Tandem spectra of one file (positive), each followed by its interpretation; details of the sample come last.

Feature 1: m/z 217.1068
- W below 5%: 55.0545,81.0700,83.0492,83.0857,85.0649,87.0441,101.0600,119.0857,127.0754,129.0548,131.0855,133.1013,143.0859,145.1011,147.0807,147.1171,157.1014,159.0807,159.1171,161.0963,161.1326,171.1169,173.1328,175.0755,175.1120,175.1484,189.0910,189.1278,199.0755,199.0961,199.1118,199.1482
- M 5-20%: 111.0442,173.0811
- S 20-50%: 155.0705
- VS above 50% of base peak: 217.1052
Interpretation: Formula candidates: C10H17O5+, score 0.72. Top candidate: [M+H]+ of C10H16O5. Under C10H17O5+: peaks explained: 199.0961 C10H15O4+, 173.0811 C8H13O4+, 155.0705 C8H11O3+, 129.0548 C6H9O3+, 127.0754 C7H11O2+, 111.0442 C6H7O2+, 101.0600 C5H9O2+, 85.0649 C5H9O+, 83.0857 C6H11+, 83.0492 C5H7O+, 55.0545 C4H7+. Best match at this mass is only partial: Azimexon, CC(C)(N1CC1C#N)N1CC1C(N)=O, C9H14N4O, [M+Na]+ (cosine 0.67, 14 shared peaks). RT 14.5 min.

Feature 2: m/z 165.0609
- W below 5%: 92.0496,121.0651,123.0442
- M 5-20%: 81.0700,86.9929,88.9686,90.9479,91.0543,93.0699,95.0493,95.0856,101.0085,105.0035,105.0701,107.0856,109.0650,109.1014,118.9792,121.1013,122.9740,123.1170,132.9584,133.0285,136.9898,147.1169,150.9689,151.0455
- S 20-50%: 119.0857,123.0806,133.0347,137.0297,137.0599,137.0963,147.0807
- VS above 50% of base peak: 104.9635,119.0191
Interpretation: Probably not a sample metabolite as such: magnesium adduct ion, MgC4H13O5+. RT 14.6 min.

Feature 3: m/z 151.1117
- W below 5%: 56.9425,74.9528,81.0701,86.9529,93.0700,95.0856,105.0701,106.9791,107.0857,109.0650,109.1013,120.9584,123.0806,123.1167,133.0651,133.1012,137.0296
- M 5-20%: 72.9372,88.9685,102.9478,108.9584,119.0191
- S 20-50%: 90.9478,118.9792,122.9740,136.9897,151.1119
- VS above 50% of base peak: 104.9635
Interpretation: Ion formula probably C10H15O+. Much of the strong signal is not assigned to this ion. RT 14.6 min.

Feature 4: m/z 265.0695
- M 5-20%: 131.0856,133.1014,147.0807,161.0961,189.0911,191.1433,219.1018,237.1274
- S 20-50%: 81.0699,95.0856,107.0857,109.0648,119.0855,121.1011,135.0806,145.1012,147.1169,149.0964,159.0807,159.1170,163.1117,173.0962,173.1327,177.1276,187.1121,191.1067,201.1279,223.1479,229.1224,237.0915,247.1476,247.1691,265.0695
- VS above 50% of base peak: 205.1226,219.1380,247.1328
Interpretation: Composition C12H10N4NaO2+; not identified further. This ion alone may not settle the call. RT 14.7 min.

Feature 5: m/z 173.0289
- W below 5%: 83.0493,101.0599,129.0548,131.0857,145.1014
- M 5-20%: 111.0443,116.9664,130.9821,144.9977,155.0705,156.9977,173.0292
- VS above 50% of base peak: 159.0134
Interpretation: Neutral losses: C2H4 to 144.9977. Low-mass fragments fit 111.0443 C6H7O2+. RT 14.7 min.

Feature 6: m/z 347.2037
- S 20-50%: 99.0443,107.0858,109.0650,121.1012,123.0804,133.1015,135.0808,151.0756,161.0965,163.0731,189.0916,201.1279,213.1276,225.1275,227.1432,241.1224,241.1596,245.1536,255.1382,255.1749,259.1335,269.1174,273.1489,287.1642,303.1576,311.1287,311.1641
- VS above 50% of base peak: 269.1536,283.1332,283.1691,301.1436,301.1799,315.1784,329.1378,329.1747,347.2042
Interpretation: Probably not a sample metabolite as such: calcium adduct ion, CaC15H35N2O2S+. RT 14.6 min.

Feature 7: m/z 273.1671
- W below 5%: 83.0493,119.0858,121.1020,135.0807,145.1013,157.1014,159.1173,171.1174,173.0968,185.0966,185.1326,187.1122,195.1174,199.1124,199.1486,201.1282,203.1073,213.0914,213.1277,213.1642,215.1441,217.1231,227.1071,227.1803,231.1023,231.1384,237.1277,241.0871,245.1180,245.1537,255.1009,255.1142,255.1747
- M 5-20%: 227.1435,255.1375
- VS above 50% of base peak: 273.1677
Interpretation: Low-mass fragments fit 171.1174 C13H15+, 159.1173 C12H15+, 157.1014 C12H13+, 145.1013 C11H13+, 121.1020 C9H13+, 119.0858 C9H11+. RT 14.6 min.

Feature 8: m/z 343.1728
- W below 5%: 81.0701,93.0698,107.0858,159.0803,175.1233,241.0854,241.1226,255.1379,265.1239,269.1534,279.1381,283.1331,283.1694,297.1111,297.1491,297.1846,307.1703,325.1078,325.1432,325.1801
- S 20-50%: 271.1518 [C12H24NaO5+ loss of C3H4O2]
- VS above 50% of base peak: 343.1726 [precursor]
Interpretation: Ion formula probably C15H28NaO7+. This ion alone may not settle the call. RT 14.7 min.

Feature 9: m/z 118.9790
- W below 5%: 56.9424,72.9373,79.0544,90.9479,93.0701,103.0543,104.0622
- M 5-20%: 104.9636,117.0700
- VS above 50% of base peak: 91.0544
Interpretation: Unknown. RT 14.5 min.

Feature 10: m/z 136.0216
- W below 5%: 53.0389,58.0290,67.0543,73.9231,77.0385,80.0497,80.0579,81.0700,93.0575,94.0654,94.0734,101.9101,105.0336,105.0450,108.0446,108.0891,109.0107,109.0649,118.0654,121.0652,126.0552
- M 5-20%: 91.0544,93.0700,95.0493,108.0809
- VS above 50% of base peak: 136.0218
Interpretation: Ion formula probably C7H6NS+. RT 14.6 min.

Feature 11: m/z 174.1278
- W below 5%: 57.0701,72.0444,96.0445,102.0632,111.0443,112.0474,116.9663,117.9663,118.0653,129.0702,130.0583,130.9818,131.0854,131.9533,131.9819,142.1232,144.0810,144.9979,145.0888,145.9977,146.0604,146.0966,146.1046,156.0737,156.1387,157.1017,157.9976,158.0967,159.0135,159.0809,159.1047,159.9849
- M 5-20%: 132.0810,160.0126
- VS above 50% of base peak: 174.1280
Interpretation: Ion C12H16N+, likely [M+H]+ of C12H15N; structure open. RT 14.5 min.

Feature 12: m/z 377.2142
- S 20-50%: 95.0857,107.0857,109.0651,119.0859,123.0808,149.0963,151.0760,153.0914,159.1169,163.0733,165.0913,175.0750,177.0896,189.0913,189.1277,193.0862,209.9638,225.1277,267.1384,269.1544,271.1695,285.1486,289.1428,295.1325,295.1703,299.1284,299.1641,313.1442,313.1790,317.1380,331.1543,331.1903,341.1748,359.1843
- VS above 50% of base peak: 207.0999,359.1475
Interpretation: Composition C14H29N6O6+; not identified further. This scan alone may not settle the call. RT 14.7 min.

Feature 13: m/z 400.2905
- W below 5%: 85.0284,87.9421,89.8826,100.0757,117.0912 [C6H13O2+],147.1017,151.0747,191.1279,197.2339,260.9369,365.1581,382.1339
- M 5-20%: 87.0441 [C4H7O2+],103.0755 [C5H11O2+],337.1607
- S 20-50%: 59.0494 [C3H7O+],338.1630
- VS above 50% of base peak: 89.0599 [C4H9O2+],133.0862 [C6H13O3+]
Interpretation: Ion C18H42NO8+, likely [M+NH4]+ of C18H38O8; structure open. RT 14.7 min.
Candidates for C18H38O8 [M+NH4]+, with the chance of each: CC(CO)OCC(C)OCC(C)OCC(C)OCCOCCOCCO (in silico): 0.06 | CCCCOCCOCCOCCOCCOCCOCCOCCO: 0.04 | CC(O)COC(C)COC(C)COC(C)COCCOCCOCCO (in silico): 0.03 | none of these: 0.87

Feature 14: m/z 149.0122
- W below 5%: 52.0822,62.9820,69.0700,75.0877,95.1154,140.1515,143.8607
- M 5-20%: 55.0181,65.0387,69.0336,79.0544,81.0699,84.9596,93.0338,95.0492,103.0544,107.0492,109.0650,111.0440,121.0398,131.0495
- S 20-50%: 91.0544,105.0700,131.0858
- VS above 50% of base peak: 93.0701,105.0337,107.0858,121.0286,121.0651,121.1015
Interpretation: Low-mass fragments fit 69.0336 C4H5O+, 55.0181 C3H3O+. RT 14.6 min.

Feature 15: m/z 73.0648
- W below 5%: 53.0388,58.0416
- VS above 50% of base peak: 55.0545 [C4H7+ loss of H2O],73.0649 [precursor]
Interpretation: Ion C4H9O+, likely [M+H]+ of C4H8O; structure open. Likely class: Organooxygen compounds. RT 14.6 min.
Candidates for C4H8O [M+H]+, with the chance of each: Butanone, CCC(C)=O: 0.47 | 2-methylpropanal, CC(C)C=O: 0.11 | none of these: 0.42

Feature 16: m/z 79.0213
- W below 5%: 62.9901
- M 5-20%: 62.0187
- S 20-50%: 61.0109 [C2H5S+ loss of H2O]
- VS above 50% of base peak: 63.9979,79.0213 [precursor]
Interpretation: Dimethyl sulfoxide, C[S+](C)[O-]; C2H6OS, [M+H]+. No standard was run. RT 14.6 min.
Candidates for C2H6OS [M+H]+, with the chance of each: Dimethyl sulfoxide, C[S+](C)[O-]: 0.90 | none of these: 0.10

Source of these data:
MS platform: Q Exactive HF
Study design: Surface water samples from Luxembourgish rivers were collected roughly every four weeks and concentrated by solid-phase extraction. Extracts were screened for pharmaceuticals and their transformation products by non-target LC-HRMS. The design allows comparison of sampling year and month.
Setting: river, Luxembourg monitoring
Material: river surface water
Extract: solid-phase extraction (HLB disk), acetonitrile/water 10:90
Method: LC-HRMS Q Exactive HF, positive mode
Dataset: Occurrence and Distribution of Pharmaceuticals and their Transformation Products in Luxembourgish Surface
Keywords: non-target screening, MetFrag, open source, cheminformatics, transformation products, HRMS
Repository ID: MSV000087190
